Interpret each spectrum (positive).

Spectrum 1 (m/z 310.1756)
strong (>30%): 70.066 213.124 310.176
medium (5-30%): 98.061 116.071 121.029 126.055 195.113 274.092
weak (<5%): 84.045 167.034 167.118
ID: [M+H]+ of C15H23N3O4; probably Pro-Pro-Pro, O=C(O)C1CCCN1C(=O)C1CCCN1C(=O)C1CCCN1 or a near isomer. Class: Polypeptides. Confidence 0.78. tR 0.5 min.
Possible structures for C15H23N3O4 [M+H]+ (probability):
  Pro-Pro-Pro, O=C(O)C1CCCN1C(=O)C1CCCN1C(=O)C1CCCN1, p=78%
  something else, p=22%
Peak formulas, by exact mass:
  70.066 C4H8N+
  98.061 C5H8NO+
  116.071 C5H10NO2+
  121.029 C7H5O2+
  126.055 C6H8NO2+
  195.113 C10H15N2O2+
  213.124 C10H17N2O3+ (C5H7NO lost)
  310.176 C15H24N3O4+ precursor

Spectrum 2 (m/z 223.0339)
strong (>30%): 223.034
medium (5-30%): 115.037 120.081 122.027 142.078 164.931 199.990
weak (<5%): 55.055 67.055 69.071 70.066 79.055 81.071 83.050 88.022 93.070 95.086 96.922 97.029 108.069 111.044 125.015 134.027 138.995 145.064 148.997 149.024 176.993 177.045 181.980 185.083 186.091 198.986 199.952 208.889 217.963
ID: Losses from the precursor: C2H6O to 176.993. Low-mass fragments fit 97.029 C5H5O2+. tR 0.4 min.

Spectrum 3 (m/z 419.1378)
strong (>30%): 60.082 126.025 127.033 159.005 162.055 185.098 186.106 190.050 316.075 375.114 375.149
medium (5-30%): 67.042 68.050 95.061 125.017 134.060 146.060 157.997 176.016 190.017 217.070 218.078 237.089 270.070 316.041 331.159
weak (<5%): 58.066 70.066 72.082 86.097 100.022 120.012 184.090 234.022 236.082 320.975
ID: Candidate ion formulas, none certain: C19H23N4O5S+ (100% of fragment height). The first would be C19H22N4O5S as [M+H]+. If C19H23N4O5S+: fragment formulas: 375.149 C18H23N4O3S+, 375.114 C17H19N4O4S+, 331.159 C17H23N4OS+, 316.075 C15H14N3O3S+, 270.070 C14H12N3OS+, 237.089 C11H13N2O4+, 234.022 C11H8NO3S+, 218.078 C7H12N3O5+, 190.050 C10H8NO3+, 190.017 C6H8NO4S+, 186.106 C8H16N3S+, 176.016 C9H6NOS+, 162.055 C9H8NO2+, 159.005 C4H3N2O5+, 146.060 C9H8NO+, 134.060 C8H8NO+, 127.033 C5H7N2S+, 125.017 C5H5N2S+, 120.012 C3H6NO2S+, 95.061 C5H7N2+, 86.097 C5H12N+, 72.082 C4H10N+, 68.050 C4H6N+, 60.082 C3H10N+. Losses from the precursor: CO2 to 375.149. tR 0.6 min.

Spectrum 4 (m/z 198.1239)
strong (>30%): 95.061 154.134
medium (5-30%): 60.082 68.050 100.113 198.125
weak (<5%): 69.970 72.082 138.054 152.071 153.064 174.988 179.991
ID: Tentatively Hercynine, C[N+](C)(C)C(Cc1cnc[nH]1)C(=O)[O-] (C9H15N3O2, [M+H]+). Confidence 0.69. tR 0.5 min.
Possible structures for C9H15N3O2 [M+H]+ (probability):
  Hercynine, C[N+](C)(C)C(Cc1cnc[nH]1)C(=O)[O-], p=69%
  something else, p=31%
Peak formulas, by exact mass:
  60.082 C3H10N+
  68.050 C4H6N+
  95.061 C5H7N2+
  100.113 C6H14N+ (C3H2N2O2 lost)
  154.134 C8H16N3+ (CO2 lost)
  198.125 C9H16N3O2+ precursor

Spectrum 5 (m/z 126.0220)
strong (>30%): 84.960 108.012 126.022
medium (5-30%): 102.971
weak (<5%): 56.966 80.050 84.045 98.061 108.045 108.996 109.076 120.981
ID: Taurine, NCCS(=O)(=O)O; C2H7NO3S, [M+H]+. No standard was run. tR 0.5 min.

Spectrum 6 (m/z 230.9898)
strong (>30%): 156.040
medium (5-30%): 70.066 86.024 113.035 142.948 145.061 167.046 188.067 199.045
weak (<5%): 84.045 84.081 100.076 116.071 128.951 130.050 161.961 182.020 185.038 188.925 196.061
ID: Best ion formula, uncertain: C6H8KO7+. This ion alone may not settle the call. Much of the strong signal is not assigned to this ion. tR 0.4 min.

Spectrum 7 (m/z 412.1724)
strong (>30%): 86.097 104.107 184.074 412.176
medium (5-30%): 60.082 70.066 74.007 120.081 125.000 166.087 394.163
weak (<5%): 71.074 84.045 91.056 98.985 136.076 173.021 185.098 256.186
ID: A weak lead: LPC 8:2;O2, C16H30NO9P, [M+H]+. Confidence 0.61. tR 0.6 min.
Peak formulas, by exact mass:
  60.082 C3H10N+
  70.066 C4H8N+
  84.045 C4H6NO+
  86.097 C5H12N+
  104.107 C5H14NO+
  120.081 C8H10N+
  125.000 C2H6O4P+
  136.076 C8H10NO+
  166.087 C9H12NO2+
  173.021 C3H10O6P+
  184.074 C5H15NO4P+
  394.163 C16H29NO8P+ (H2O lost)
  412.176 C16H31NO9P+ precursor

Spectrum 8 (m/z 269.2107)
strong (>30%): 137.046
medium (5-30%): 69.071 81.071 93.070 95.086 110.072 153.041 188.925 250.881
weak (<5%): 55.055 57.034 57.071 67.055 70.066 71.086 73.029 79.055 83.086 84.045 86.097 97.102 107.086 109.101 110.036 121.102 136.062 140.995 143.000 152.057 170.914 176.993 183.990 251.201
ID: Ion formula C16H29O3+; adduct and structure open. A better scan would help confirm this. Much of the strong signal is not assigned to this ion. tR 0.6 min.

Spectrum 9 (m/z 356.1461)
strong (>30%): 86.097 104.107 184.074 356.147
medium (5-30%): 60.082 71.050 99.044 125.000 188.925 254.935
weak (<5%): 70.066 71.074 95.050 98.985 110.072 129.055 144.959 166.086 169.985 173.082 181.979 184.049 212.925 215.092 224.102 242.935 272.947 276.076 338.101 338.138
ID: A weak lead: LPC 5:1;O, C13H26NO8P, [M+H]+. Confidence 0.89. tR 0.5 min.
Peak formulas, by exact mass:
  60.082 C3H10N+
  71.050 C4H7O+
  86.097 C5H12N+
  99.044 C5H7O2+
  104.107 C5H14NO+
  125.000 C2H6O4P+
  184.074 C5H15NO4P+
  215.092 C10H15O5+
  338.138 C13H25NO7P+ (H2O lost)
  356.147 C13H27NO8P+ precursor

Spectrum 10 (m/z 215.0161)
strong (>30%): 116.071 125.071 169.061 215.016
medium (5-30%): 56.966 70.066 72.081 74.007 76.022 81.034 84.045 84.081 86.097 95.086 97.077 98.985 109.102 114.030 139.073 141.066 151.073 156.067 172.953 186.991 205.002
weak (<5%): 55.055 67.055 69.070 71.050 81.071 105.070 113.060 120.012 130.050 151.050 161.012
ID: Not annotated. tR 0.5 min.

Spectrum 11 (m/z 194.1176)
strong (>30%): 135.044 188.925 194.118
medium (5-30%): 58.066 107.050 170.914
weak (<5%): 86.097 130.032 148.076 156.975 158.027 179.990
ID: Tentatively (4-carboxyphenyl)methyl-trimethylazanium, C[N+](C)(C)Cc1ccc(C(=O)O)cc1 or a related isomer (C11H16NO2, [M]+). Confidence 0.51. tR 0.5 min.
Possible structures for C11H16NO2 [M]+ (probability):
  (4-carboxyphenyl)methyl-trimethylazanium, C[N+](C)(C)Cc1ccc(C(=O)O)cc1, p=45%
  (3-carboxyphenyl)methyl-trimethylazanium, C[N+](C)(C)Cc1cccc(C(=O)O)c1, p=3%
  something else, p=52%
Peak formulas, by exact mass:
  58.066 C3H8N+
  107.050 C7H7O+ (C4H9NO lost)
  135.044 C8H7O2+ (C3H9N lost)
  194.118 C11H16NO2+ precursor

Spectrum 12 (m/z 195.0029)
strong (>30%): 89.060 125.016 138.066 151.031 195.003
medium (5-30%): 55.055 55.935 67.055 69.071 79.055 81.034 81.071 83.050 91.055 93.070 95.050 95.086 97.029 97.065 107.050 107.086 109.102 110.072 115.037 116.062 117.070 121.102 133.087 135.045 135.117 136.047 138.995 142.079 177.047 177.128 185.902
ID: Best ion formula, uncertain: C3H9NaO6P+. This spectrum alone may not be enough to confirm it. tR 0.5 min.

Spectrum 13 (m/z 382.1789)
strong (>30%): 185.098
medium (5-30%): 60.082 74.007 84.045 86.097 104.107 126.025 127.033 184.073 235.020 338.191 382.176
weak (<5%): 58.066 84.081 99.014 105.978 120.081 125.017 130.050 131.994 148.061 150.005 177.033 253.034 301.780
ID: Candidate ion formulas, none certain: C18H28N3O4S+ (85% of fragment height). Losses from the precursor: CO2 to 338.191. Low-mass fragments fit 104.107 C5H14NO+, 86.097 C5H12N+, 84.045 C4H6NO+, 60.082 C3H10N+. tR 0.6 min.

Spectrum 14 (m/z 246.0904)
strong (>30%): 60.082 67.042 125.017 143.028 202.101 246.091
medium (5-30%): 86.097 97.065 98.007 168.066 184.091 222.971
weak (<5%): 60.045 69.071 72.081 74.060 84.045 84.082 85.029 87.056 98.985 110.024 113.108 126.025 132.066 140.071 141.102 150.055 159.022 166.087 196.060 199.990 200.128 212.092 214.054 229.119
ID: Tentatively C[N+](C)(C)C(Cc1cnc(SO)[nH]1)C(=O)O or a related isomer (C9H16N3O3S, [M]+). Class: Carboxylic acids and derivatives. Confidence 0.51. tR 0.6 min.
Possible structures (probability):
  C[N+](C)(C)C(C(=O)[O-])C(O)c1c[nH]c(=S)[nH]1 as [M+H]+, p=27%
  C[N+](C)(C)C(Cc1cnc(SO)[nH]1)C(=O)O as [M]+, p=21%
  something else, p=52%
Peak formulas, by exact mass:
  60.082 C3H10N+
  69.071 C5H9+
  84.045 C4H6NO+
  84.082 C5H10N+
  86.097 C5H12N+
  87.056 C3H7N2O+
  97.065 C6H9O+
  98.007 C4H4NS+
  125.017 C5H5N2S+
  143.028 C5H7N2OS+
  150.055 C8H8NO2+ (CH8N2OS lost)
  166.087 C9H12NO2+ (H4N2OS lost)
  168.066 C8H10NO3+ (CH6N2S lost)
  184.091 C8H14N3S+ (CH2O3 lost)
  202.101 C8H16N3OS+ (CO2 lost)
  246.091 C9H16N3O3S+ precursor

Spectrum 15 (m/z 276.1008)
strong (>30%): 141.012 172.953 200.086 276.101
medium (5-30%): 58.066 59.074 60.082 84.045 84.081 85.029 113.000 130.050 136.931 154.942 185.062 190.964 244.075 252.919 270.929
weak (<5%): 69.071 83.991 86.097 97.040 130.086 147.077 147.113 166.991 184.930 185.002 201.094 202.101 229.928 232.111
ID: Losses from the precursor: CH4O to 244.075. Low-mass fragments fit 130.050 C5H8NO3+, 85.029 C4H5O2+, 84.081 C5H10N+, 84.045 C4H6NO+, 60.082 C3H10N+, 58.066 C3H8N+. Possible markers: 85.029 (the acylcarnitine marker). tR 0.5 min.

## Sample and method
Source: Mus musculus
Instrument: Q Exactive Plus
This injection: treatment: influenza A virus infection; method: C8 reverse phase, positive polarity, ddMS2, Q Exactive Plus; extract: methanol-water then dichloromethane-methanol; health: influenza; material: lung tissue
Dataset: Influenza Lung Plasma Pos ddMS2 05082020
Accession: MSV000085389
